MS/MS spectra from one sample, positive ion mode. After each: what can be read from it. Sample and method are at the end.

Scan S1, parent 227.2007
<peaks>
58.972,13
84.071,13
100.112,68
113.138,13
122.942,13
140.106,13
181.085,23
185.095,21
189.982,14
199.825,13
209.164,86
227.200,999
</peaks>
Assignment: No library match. No confident formula. Elutes at 0.1 min.

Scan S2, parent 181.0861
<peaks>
59.900,32
79.054,49 (C6H7+ (C4H6O3 lost))
95.994,33
107.085,73 (C8H11+ (C2H2O3 lost))
121.100,64
135.043,90 (C8H7O2+ (C2H6O lost))
135.079,194 (C9H11O+ (CH2O2 lost))
135.116,69
137.940,34
139.038,56 (C7H7O3+ (C3H6 lost))
139.074,108 (C8H11O2+ (C2H2O lost))
153.053,110 (C8H9O3+ (C2H4 lost))
153.090,75 (C9H13O2+ (CO lost))
163.038,91
163.075,131 (C10H11O2+ (H2O lost))
163.111,118
175.942,36
181.085,999 (precursor)
</peaks>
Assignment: Ion C10H13O3+, likely [M+H]+ of C10H12O3; structure open. This scan alone may not settle the call. Elutes at 0.2 min.
Chance of each structure for C10H12O3 [M+H]+: Anisyl acetate, COc1ccc(COC(C)=O)cc1 0.20 | COc1ccc(CCC(=O)O)cc1 0.03 | not listed 0.77

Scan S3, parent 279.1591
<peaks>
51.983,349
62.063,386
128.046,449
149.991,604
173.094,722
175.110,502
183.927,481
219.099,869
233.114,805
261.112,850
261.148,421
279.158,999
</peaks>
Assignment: Tentative composition C16H23O4+. Elutes at 0.2 min.

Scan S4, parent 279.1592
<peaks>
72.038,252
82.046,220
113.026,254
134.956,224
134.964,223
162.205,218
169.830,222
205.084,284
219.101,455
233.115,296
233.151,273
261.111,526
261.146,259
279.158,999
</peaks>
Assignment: Composition C16H23O4+; not identified further. Elutes at 0.5 min.

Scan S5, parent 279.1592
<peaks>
118.882,180
148.080,209
185.041,201
187.110,331 (C13H15O+ (C3H8O3 lost))
215.106,209 (C14H15O2+ (C2H8O2 lost))
219.100,388 (C13H15O3+ (C3H8O lost))
233.116,406 (C14H17O3+ (C2H6O lost))
261.112,387
279.156,999 (precursor)
</peaks>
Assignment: Tentative composition C16H23O4+. Elutes at 0.5 min.
Chance of each structure for C16H22O4 [M+H]+: ethyl 6-(2-ethoxyphenyl)-6-oxohexanoate, CCOC(=O)CCCCC(=O)c1ccccc1OCC 0.14 | ethyl 7-(2-methoxyphenyl)-7-oxoheptanoate, CCOC(=O)CCCCCC(=O)c1ccccc1OC 0.06 | ethyl 7-(4-methoxyphenyl)-7-oxoheptanoate, CCOC(=O)CCCCCC(=O)c1ccc(OC)cc1 0.04 | not listed 0.76

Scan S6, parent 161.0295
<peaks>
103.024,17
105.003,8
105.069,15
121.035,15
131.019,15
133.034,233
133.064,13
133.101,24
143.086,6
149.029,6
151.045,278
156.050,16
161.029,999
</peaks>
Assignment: Reads as magnesium adduct ion (MgC4H9O5+). This scan alone may not settle the call. Elutes at 0.8 min.

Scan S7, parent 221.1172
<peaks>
133.100,25 (C10H13+ (C3H4O3 lost))
137.059,21 (C8H9O2+ (C5H8O lost))
151.073,15
161.058,24 (C10H9O2+ (C3H8O lost))
161.095,60 (C11H13O+ (C2H4O2 lost))
161.131,17
163.074,19
165.054,346 (C9H9O3+ (C4H8 lost))
175.074,25 (C11H11O2+ (C2H6O lost))
175.111,62 (C12H15O+ (CH2O2 lost))
179.069,26 (C10H11O3+ (C3H6 lost))
179.106,290 (C11H15O2+ (C2H2O lost))
193.084,25
193.121,37 (C12H17O2+ (CO lost))
203.069,39
203.106,141 (C13H15O2+ (H2O lost))
216.000,14
221.115,999 (precursor)
</peaks>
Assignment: Ion C13H17O3+, likely [M+H]+ of C13H16O3; structure open. Elutes at 0.8 min.

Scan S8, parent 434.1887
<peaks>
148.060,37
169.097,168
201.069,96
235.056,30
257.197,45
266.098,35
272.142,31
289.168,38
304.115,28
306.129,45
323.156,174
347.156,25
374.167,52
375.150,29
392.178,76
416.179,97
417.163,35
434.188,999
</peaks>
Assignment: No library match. Ranked ion formulas (unconfirmed): C19H29N3NaO7+ (83% of fragment height); C25H28N3O2S+ (87% of fragment height). Mass differences fit C2H2O to 392.178, C2H4O2 to 374.167. By mass alone: 169.097 C8H13N2O2+, 148.060 C5H10NO4+. Elutes at 1.0 min.

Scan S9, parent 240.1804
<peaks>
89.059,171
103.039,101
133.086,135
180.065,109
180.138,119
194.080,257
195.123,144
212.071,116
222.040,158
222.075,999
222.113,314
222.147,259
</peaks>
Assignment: Composition C10H26NO5+; not identified further. This scan alone may not settle the call. Elutes at 1.0 min.

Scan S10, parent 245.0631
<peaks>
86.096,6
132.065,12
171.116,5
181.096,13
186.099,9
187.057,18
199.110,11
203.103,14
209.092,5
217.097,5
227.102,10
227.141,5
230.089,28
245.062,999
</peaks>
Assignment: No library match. No confident formula. Elutes at 1.0 min.

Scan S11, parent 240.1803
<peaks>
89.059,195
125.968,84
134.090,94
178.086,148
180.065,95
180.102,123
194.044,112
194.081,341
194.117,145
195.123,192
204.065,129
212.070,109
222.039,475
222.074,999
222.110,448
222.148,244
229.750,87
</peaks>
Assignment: Composition C10H26NO5+; not identified further. This scan alone may not settle the call. Elutes at 1.2 min.

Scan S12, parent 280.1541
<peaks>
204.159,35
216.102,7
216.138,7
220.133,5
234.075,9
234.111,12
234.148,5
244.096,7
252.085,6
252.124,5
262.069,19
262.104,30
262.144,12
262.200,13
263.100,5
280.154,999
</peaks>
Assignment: Tentative composition C15H22NO4+. This scan alone may not settle the call. Elutes at 1.2 min.

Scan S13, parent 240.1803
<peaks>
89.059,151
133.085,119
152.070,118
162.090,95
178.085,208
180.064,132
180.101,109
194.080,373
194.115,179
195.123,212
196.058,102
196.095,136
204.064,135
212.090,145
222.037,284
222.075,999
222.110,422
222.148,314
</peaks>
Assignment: Composition C10H26NO5+; not identified further. This scan alone may not settle the call. Elutes at 1.3 min.

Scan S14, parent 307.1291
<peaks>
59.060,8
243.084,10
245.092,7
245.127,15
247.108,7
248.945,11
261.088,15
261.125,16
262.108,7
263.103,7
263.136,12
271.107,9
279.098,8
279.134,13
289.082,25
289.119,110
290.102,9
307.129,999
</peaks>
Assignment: Tentative composition C15H19N2O5+. May be an in-source fragment. Elutes at 1.3 min.

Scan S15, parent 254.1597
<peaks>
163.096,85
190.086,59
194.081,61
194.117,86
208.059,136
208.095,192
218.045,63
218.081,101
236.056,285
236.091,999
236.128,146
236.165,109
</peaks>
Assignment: Composition C10H24NO6+; not identified further. This scan alone may not settle the call. Elutes at 1.4 min.

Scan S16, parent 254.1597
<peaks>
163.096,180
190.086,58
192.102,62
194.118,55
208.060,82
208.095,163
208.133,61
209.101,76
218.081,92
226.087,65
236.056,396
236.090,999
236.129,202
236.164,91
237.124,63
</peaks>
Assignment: Composition C10H24NO6+; not identified further. This scan alone may not settle the call. Elutes at 1.4 min.

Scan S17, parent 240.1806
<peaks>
89.059,265 (C4H9O2+ (C6H17NO3 lost))
90.063,46
103.038,131 (C4H7O3+ (C6H19NO2 lost))
107.070,55 (C4H11O3+ (C6H15NO2 lost))
133.085,291
151.096,66 (C6H15O4+ (C4H11NO lost))
165.076,42
177.111,89 (C8H17O4+ (C2H9NO lost))
180.066,51
180.137,71
194.080,165
194.118,44
195.122,999 (C8H19O5+ (C2H7N lost))
204.066,42
222.040,45
222.075,306
222.109,146
222.147,88
</peaks>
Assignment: Tentatively 3,6,9,12-Tetraoxatetradecan-1-ol, CCOCCOCCOCCOCCO (C10H22O5, [M+NH4]+). Elutes at 1.4 min.
Chance of each structure for C10H22O5 [M+NH4]+: 3,6,9,12-Tetraoxatetradecan-1-ol, CCOCCOCCOCCOCCO 0.61 | not listed 0.39

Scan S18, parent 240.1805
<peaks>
89.059,235 (C4H9O2+ (C6H17NO3 lost))
103.039,140 (C4H7O3+ (C6H19NO2 lost))
107.070,40 (C4H11O3+ (C6H15NO2 lost))
133.085,294
151.096,64 (C6H15O4+ (C4H11NO lost))
165.076,26
166.085,23
176.071,24
177.111,66 (C8H17O4+ (C2H9NO lost))
180.065,23
180.138,43
194.080,66
194.117,24
195.122,999 (C8H19O5+ (C2H7N lost))
204.064,26
222.075,128
222.109,70
222.147,77
</peaks>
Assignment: Ion C10H26NO5+, likely [M+NH4]+ of C10H22O5; structure open. Likely class: Organooxygen compounds. This scan alone may not settle the call. Elutes at 1.4 min.
Chance of each structure for C10H22O5 [M+NH4]+: 3,6,9,12-Tetraoxatetradecan-1-ol, CCOCCOCCOCCOCCO 0.35 | not listed 0.65

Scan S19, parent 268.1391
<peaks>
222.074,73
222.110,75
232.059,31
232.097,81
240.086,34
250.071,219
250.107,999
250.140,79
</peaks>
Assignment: Tentative composition C10H22NO7+. This ion alone may not settle the call. Elutes at 1.5 min.

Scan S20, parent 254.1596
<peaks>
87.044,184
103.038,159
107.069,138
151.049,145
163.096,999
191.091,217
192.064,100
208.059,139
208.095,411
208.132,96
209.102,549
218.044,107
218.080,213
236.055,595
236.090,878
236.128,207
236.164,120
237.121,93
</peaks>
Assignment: Composition C10H24NO6+; not identified further. This scan alone may not settle the call. Elutes at 1.6 min.

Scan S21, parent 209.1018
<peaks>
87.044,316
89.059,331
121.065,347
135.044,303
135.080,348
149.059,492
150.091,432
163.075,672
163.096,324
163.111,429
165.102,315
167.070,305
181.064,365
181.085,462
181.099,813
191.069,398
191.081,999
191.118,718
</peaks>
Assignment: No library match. No confident formula. Mass differences fit CH2O2 to 163.096. By mass alone: 165.102 C9H13N2O+, 163.096 C7H15O4+, 89.059 C4H9O2+, 87.044 C4H7O2+. Often a marker: 89.059 (polyethylene glycol unit); isomers are possible. Elutes at 1.7 min.

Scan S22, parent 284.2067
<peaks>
89.059,413 (C4H9O2+ (C8H21NO4 lost))
107.070,31
133.085,654 (C6H13O3+ (C6H17NO3 lost))
151.096,91 (C6H15O4+ (C6H15NO2 lost))
177.112,138
195.122,65 (C8H19O5+ (C4H11NO lost))
220.096,26
226.143,18
238.071,30
238.107,50
238.134,21
239.148,999 (C10H23O6+ (C2H7N lost))
248.090,32
248.128,17
266.064,43
266.099,77
266.140,26
266.172,25
</peaks>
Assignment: Tentatively 3,6,9,12,15-Pentaoxaheptadecan-1-ol, CCOCCOCCOCCOCCOCCO (C12H26O6, [M+NH4]+). Elutes at 1.7 min.
Chance of each structure for C12H26O6 [M+NH4]+: 3,6,9,12,15-Pentaoxaheptadecan-1-ol, CCOCCOCCOCCOCCOCCO 0.53 | not listed 0.47

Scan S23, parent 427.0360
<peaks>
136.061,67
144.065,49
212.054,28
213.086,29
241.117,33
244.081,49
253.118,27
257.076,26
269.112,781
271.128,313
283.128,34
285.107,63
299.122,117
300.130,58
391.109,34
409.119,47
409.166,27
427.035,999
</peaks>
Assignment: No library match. No confident formula. By mass alone: 144.065 C6H10NO3+, 136.061 C5H6N5+. Elutes at 1.8 min.

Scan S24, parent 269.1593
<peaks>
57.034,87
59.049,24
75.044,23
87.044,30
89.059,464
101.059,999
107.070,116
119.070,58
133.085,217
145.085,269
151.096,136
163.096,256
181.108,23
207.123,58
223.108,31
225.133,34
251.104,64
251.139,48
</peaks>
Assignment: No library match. Ranked ion formulas (unconfirmed): C11H25O7+ (76% of fragment height). Top candidate: [M+H]+ of C11H24O7. Assuming C11H25O7+: fragments: 163.096 C7H15O4+, 151.096 C6H15O4+, 145.085 C7H13O3+, 133.085 C6H13O3+, 119.070 C5H11O3+, 107.070 C4H11O3+, 101.059 C5H9O2+, 89.059 C4H9O2+, 57.034 C3H5O+. Elutes at 1.8 min.

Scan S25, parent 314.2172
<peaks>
89.059,306 (C4H9O2+)
101.059,917 (C5H9O2+)
107.070,91 (C4H11O3+)
133.086,197 (C6H13O3+ (C7H19NO4 lost))
145.085,368 (C7H13O3+ (C6H19NO4 lost))
151.096,138 (C6H15O4+ (C7H17NO3 lost))
152.057,85
163.096,441 (C7H15O4+ (C6H17NO3 lost))
207.122,138
250.108,98
254.140,76
268.118,97
269.159,999 (C11H25O7+ (C2H7N lost))
278.101,113
278.140,72
296.076,124
296.111,250
296.157,119
</peaks>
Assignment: Ion C13H32NO7+, likely [M+NH4]+ of C13H28O7; structure open. Elutes at 1.9 min.

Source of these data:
Source given for the study: environmental samples
Instrument: LTQ Orbitrap Elite
Preparation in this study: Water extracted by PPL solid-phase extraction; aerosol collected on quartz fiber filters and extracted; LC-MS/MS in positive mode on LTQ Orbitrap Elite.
This injection: material: seawater or river water; site: Border Field; extract: PPL solid-phase extraction; setting: surf zone; latitude and longitude as deposited: 32.54 N, 117.13 W; method: LC-MS/MS positive mode, LTQ Orbitrap Elite
Project: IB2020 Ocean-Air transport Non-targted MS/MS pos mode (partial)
